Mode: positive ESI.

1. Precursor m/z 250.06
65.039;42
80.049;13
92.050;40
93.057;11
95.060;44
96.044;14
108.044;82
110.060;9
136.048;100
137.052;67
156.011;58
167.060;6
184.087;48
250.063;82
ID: Low-mass fragments fit 110.060 C6H8NO+, 108.044 C6H6NO+, 96.044 C5H6NO+, 95.060 C5H7N2+, 92.050 C6H6N+, 80.049 C5H6N+, 65.039 C5H5+. RT 532 s.

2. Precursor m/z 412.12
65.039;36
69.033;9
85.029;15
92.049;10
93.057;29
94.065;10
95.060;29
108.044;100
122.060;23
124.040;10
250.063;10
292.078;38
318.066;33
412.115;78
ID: Low-mass fragments fit 124.040 C6H6NO2+, 122.060 C7H8NO+, 108.044 C6H6NO+, 95.060 C5H7N2+, 94.065 C6H8N+, 85.029 C4H5O2+, 69.033 C4H5O+, 65.039 C5H5+. RT 582 s.

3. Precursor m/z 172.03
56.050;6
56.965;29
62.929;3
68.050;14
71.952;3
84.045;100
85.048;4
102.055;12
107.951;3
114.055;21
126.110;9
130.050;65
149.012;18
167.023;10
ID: Unassigned. RT 579 s.

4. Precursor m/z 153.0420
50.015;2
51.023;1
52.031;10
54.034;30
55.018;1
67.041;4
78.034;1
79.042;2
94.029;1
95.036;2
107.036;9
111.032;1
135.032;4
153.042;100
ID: Unassigned. RT 516 s.

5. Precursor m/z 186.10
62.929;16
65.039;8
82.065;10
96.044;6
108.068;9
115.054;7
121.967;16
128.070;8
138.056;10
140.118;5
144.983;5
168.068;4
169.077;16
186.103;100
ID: Low-mass fragments fit 82.065 C5H8N+, 65.039 C5H5+. RT 528 s.

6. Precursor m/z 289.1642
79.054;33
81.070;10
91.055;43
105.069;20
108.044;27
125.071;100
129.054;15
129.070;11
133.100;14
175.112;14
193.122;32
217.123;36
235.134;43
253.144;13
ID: Low-mass fragments fit 129.054 C6H9O3+, 125.071 C6H9N2O+, 108.044 C6H6NO+, 91.055 C7H7+, 81.070 C6H9+, 79.054 C6H7+. RT 515 s.

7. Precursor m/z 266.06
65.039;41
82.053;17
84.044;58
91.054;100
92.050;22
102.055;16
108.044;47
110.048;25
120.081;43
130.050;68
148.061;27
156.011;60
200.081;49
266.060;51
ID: Low-mass fragments fit 108.044 C6H6NO+, 92.050 C6H6N+, 91.054 C7H7+, 84.044 C4H6NO+, 65.039 C5H5+. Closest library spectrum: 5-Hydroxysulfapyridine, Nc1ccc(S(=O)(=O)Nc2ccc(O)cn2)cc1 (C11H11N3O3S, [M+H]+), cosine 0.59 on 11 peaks; too weak to name it. RT 576 s.

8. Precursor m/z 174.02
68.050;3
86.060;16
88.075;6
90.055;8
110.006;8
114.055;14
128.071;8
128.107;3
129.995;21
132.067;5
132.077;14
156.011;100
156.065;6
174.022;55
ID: Low-mass fragments fit 86.060 C4H8NO+. RT 528 s.

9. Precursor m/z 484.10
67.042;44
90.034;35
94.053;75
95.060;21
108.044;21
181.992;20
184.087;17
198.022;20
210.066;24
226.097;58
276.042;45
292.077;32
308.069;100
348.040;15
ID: Low-mass fragments fit 108.044 C6H6NO+, 95.060 C5H7N2+, 90.034 C6H4N+. RT 573 s.

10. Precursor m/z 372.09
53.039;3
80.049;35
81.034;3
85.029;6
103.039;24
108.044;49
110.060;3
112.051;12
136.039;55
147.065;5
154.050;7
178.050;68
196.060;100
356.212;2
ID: Low-mass fragments fit 147.065 C6H11O4+, 112.051 C4H6N3O+, 108.044 C6H6NO+, 103.039 C4H7O3+, 85.029 C4H5O2+, 80.049 C5H6N+. RT 514 s.

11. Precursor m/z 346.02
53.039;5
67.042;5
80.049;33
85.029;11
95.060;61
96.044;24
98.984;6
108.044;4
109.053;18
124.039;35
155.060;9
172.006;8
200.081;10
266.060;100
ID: Low-mass fragments fit 124.039 C6H6NO2+, 96.044 C5H6NO+, 95.060 C5H7N2+, 85.029 C4H5O2+, 80.049 C5H6N+. RT 509 s.

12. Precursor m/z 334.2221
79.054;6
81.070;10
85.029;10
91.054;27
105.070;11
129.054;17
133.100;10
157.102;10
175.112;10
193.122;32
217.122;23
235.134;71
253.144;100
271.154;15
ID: Low-mass fragments fit 129.054 C6H9O3+, 105.070 C8H9+, 91.054 C7H7+, 85.029 C4H5O2+, 81.070 C6H9+, 79.054 C6H7+. RT 563 s.

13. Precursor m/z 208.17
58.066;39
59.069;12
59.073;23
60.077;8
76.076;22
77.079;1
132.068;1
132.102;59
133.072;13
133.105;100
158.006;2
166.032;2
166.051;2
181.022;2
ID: Low-mass fragments fit 76.076 C3H10NO+, 58.066 C3H8N+. RT 572 s.

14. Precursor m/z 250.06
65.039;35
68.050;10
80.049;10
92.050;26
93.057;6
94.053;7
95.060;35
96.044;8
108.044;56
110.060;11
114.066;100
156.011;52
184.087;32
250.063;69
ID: Low-mass fragments fit 114.066 C4H8N3O+, 110.060 C6H8NO+, 108.044 C6H6NO+, 96.044 C5H6NO+, 95.060 C5H7N2+, 92.050 C6H6N+, 80.049 C5H6N+, 68.050 C4H6N+, 65.039 C5H5+. RT 553 s.

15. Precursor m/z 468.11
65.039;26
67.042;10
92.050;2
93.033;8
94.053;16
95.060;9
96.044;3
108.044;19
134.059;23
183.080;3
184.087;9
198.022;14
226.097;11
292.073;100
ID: Low-mass fragments fit 108.044 C6H6NO+, 95.060 C5H7N2+, 93.033 C6H5O+, 65.039 C5H5+. RT 507 s.

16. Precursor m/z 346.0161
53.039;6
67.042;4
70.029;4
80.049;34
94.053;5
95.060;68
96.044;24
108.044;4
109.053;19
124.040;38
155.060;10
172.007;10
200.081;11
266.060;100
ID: Low-mass fragments fit 124.040 C6H6NO2+, 96.044 C5H6NO+, 95.060 C5H7N2+, 80.049 C5H6N+, 53.039 C4H5+. RT 524 s.

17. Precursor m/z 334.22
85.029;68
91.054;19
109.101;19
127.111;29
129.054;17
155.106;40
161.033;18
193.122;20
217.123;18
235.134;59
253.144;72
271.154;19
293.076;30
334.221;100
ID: Low-mass fragments fit 129.054 C6H9O3+, 127.111 C8H15O+, 109.101 C8H13+, 91.054 C7H7+, 85.029 C4H5O2+. RT 520 s.

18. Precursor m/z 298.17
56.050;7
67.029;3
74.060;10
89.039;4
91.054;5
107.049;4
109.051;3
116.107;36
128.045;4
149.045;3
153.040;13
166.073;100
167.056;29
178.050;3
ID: Low-mass fragments fit 74.060 C3H8NO+, 56.050 C3H6N+. RT 545 s.

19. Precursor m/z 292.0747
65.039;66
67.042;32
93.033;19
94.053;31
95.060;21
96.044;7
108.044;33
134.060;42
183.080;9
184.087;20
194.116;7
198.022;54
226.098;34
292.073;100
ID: Low-mass fragments fit 108.044 C6H6NO+, 96.044 C5H6NO+, 95.060 C5H7N2+, 93.033 C6H5O+, 65.039 C5H5+. RT 559 s.

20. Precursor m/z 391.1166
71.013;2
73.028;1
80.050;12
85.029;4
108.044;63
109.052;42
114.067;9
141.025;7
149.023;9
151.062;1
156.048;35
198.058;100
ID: Low-mass fragments fit 114.067 C4H8N3O+, 108.044 C6H6NO+, 80.050 C5H6N+. RT 546 s.

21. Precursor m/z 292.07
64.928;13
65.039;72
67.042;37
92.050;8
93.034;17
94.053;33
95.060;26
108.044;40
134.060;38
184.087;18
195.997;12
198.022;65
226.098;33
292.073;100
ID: Low-mass fragments fit 108.044 C6H6NO+, 95.060 C5H7N2+, 93.034 C6H5O+, 92.050 C6H6N+, 65.039 C5H5+. RT 543 s.

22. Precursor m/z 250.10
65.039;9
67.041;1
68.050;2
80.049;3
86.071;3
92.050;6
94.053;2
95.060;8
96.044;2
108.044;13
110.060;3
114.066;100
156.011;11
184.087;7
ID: Low-mass fragments fit 108.044 C6H6NO+, 95.060 C5H7N2+, 92.050 C6H6N+, 65.039 C5H5+. RT 557 s.

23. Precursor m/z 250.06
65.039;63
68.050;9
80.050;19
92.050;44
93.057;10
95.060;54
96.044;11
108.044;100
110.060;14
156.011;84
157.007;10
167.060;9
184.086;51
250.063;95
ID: Low-mass fragments fit 110.060 C6H8NO+, 108.044 C6H6NO+, 96.044 C5H6NO+, 95.060 C5H7N2+, 92.050 C6H6N+, 80.050 C5H6N+, 68.050 C4H6N+, 65.039 C5H5+. RT 592 s.

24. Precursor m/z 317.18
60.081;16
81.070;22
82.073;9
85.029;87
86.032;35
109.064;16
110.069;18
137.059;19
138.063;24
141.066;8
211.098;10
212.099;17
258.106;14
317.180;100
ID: Low-mass fragments fit 141.066 C6H9N2O2+, 109.064 C7H9O+, 85.029 C4H5O2+, 81.070 C6H9+, 60.081 C3H10N+. RT 562 s.

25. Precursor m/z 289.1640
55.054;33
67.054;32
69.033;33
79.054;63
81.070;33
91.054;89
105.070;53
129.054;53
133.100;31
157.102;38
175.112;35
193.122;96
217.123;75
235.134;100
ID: Low-mass fragments fit 129.054 C6H9O3+, 105.070 C8H9+, 91.054 C7H7+, 81.070 C6H9+, 79.054 C6H7+, 69.033 C4H5O+, 67.054 C5H7+, 55.054 C4H7+. RT 566 s.

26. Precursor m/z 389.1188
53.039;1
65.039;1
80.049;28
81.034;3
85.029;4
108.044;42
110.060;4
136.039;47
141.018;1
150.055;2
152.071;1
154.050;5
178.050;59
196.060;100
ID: Low-mass fragments fit 108.044 C6H6NO+, 80.049 C5H6N+. RT 511 s.

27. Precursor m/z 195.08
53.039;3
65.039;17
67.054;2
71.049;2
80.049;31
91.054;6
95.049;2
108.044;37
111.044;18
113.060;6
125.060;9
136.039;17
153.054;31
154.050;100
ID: Low-mass fragments fit 91.054 C7H7+, 65.039 C5H5+. RT 506 s.

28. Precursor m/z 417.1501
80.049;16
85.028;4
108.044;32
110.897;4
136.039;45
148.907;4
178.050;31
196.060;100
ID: Low-mass fragments fit 136.039 C7H6NO2+, 108.044 C6H6NO+, 80.049 C5H6N+. RT 517 s.

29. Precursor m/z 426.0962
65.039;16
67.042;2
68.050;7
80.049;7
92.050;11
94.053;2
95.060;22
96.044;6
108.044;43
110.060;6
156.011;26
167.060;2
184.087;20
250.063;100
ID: Low-mass fragments fit 110.060 C6H8NO+, 108.044 C6H6NO+, 96.044 C5H6NO+, 95.060 C5H7N2+, 92.050 C6H6N+, 80.049 C5H6N+, 68.050 C4H6N+, 65.039 C5H5+. RT 594 s.

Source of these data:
Species: Homo sapiens
Instrument: Q Exactive
Study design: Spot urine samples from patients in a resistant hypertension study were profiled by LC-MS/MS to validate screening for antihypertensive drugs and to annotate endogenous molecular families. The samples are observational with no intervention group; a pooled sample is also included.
Sample metadata: method: pHILIC, Q Exactive, positive mode MS/MS; clinical group: resistant hypertension patients; extract: chloroform/methanol/water (1:3:1); smoking: NonSmoker; material: urine
Dataset: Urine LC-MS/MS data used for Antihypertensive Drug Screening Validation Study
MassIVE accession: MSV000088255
